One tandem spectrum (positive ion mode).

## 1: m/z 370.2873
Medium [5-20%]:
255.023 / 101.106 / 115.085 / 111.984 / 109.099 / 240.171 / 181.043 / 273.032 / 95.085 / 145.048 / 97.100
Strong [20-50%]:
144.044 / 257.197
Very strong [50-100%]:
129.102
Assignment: Small ions: 115.085 C5H11N2O+, 101.106 C5H13N2+, 97.100 C7H13+. Retention 413 s.

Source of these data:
Sample origin: Photorhabdus or Xenorhabdus
Instrument: impact
Preparation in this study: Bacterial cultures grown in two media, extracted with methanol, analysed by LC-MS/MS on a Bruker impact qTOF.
Sample: material: bacterial culture extract; extract: methanol; method: Bruker impact qTOF LC-MS/MS
Dataset: PhotoXeno Thai screen
Accession: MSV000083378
